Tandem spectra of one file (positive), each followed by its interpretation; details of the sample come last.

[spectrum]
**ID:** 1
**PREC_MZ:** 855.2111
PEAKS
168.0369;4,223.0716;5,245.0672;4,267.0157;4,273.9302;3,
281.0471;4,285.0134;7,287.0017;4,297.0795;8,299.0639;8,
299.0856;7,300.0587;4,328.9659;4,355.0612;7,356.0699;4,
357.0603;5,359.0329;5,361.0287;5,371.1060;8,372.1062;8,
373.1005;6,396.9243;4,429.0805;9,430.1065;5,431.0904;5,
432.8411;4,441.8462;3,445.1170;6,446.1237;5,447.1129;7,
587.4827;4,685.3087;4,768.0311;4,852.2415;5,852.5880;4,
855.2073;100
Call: Best ion formula, uncertain: C42H40NaO18+. RT 13.4 min.
Fragment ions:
  855.2073 C42H40NaO18+ precursor
  223.0716 C13H12NaO2+

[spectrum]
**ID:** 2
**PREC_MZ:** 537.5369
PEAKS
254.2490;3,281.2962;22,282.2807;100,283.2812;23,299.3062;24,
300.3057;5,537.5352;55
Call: [M+H]+ of C34H68N2O2; a weak lead is N-[2-(hexadecanoylamino)ethyl]hexadecanamide, CCCCCCCCCCCCCCCC(=O)NCCNC(=O)CCCCCCCCCCCCCCC or something close to it. RT 14.2 min.
Candidates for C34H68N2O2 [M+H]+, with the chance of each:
  N-[2-(hexadecanoylamino)ethyl]hexadecanamide, CCCCCCCCCCCCCCCC(=O)NCCNC(=O)CCCCCCCCCCCCCCC, p=67%
  something else, p=33%
Fragment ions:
  537.5352 C34H69N2O2+ precursor
  299.3062 C18H39N2O+
  282.2807 C18H36NO+
  281.2962 C18H37N2+

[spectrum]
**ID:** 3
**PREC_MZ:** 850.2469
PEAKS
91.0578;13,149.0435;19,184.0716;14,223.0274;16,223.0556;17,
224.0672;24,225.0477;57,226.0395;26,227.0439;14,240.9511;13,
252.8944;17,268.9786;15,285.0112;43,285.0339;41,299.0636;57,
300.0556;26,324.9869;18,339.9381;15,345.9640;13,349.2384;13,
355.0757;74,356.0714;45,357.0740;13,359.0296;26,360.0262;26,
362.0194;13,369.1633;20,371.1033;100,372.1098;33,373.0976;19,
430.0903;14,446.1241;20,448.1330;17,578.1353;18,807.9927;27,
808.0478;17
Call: Reads as siloxane background ion. A better scan would help confirm this. RT 13.4 min.

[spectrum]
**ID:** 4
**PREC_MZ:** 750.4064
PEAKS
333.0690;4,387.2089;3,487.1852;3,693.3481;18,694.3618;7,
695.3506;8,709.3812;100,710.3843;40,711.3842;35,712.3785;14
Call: Candidate ion formulas, none certain: C39H60NO13+, score 0.21. RT 13.7 min.

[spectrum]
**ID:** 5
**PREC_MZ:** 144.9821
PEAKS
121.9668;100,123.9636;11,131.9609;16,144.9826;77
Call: Reads as inorganic or metal-containing ion. RT 14.0 min.

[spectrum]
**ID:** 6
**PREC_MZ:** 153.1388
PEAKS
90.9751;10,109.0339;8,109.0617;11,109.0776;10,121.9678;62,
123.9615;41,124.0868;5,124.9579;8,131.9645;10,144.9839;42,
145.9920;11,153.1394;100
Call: Ion formula C9H17N2+; adduct and structure open. A better scan would help confirm this. Some main peaks are unassigned, so the spectrum may be mixed. RT 14.5 min.

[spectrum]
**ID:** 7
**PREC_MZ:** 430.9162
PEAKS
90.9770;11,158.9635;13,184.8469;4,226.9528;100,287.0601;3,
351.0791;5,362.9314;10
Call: Reads as inorganic or metal-containing ion. RT 14.6 min.

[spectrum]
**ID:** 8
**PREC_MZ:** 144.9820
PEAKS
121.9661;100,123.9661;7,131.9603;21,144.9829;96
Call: Reads as inorganic or metal-containing ion. RT 13.4 min.

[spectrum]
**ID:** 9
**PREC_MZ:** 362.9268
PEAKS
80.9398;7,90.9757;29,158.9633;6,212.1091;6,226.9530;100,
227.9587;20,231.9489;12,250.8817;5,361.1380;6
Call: Reads as inorganic or metal-containing ion. RT 14.5 min.

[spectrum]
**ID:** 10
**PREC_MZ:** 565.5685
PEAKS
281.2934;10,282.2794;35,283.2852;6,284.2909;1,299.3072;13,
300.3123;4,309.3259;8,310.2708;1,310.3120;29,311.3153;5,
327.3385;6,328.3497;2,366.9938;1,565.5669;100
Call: Likely N-[2-(hexadecanoylamino)ethyl]octadecanamide, CCCCCCCCCCCCCCCCCC(=O)NCCNC(=O)CCCCCCCCCCCCCCC or a close isomer (C36H72N2O2, [M+H]+). RT 13.1 min.
Candidates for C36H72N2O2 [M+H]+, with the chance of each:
  N-[2-(hexadecanoylamino)ethyl]octadecanamide, CCCCCCCCCCCCCCCCCC(=O)NCCNC(=O)CCCCCCCCCCCCCCC, p=72%
  something else, p=28%
Fragment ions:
  565.5669 C36H73N2O2+ precursor
  327.3385 C20H43N2O+
  310.3120 C20H40NO+
  309.3259 C20H41N2+
  299.3072 C18H39N2O+
  282.2794 C18H36NO+
  281.2934 C18H37N2+

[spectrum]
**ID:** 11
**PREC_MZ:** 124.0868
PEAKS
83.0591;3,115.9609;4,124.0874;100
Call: Ion formula C6H10N3+; adduct and structure open. A better scan would help confirm this. RT 12.1 min.

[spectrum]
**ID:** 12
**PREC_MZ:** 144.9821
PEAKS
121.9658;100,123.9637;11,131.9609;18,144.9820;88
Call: Reads as inorganic or metal-containing ion. RT 14.6 min.

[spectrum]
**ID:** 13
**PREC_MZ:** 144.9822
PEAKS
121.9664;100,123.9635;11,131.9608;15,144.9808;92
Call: Reads as inorganic or metal-containing ion. RT 12.6 min.

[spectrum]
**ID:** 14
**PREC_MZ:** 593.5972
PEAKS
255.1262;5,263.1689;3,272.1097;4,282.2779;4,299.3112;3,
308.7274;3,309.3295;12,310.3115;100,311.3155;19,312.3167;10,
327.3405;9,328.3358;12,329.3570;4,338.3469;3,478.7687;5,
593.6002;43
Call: C38H77N2O2+; most likely C38H76N2O2 as [M+H]+. No structure assigned. A better scan would help confirm this. RT 13.0 min.
Candidates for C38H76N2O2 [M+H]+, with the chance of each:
  CCCCCCCCCCCCCCCCCC(=O)NCCNC(=O)CCCCCCCCCCCCCCCCC, p=40%
  CC(C)CCCCCCCCCCCCCCC(=O)NCCNC(=O)CCCCCCCCCCCCCCC(C)C, p=5%
  something else, p=55%
Fragment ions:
  593.6002 C38H77N2O2+ precursor
  310.3115 C20H40NO+
  282.2779 C18H36NO+

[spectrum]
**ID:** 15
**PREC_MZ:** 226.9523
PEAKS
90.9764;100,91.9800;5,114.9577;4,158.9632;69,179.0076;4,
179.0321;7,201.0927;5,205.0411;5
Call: Reads as inorganic or metal-containing ion. RT 14.6 min.

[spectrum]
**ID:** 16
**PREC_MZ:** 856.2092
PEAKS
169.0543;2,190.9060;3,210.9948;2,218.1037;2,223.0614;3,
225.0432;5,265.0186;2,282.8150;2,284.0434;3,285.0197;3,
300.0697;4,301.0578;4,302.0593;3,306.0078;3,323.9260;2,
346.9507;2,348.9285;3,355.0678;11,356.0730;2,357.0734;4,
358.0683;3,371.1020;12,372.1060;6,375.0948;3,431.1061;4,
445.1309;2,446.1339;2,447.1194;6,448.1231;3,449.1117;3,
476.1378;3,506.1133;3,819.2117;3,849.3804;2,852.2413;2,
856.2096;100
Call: Best ion formula, uncertain: C42H40NaO18+. What was isolated is the M+1 isotope of that ion. RT 13.4 min.

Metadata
Sample origin: Citrus medica
Instrument: maXis 4G
Sample metadata: material: leaf; strain: Citron; extract: ethanol
Data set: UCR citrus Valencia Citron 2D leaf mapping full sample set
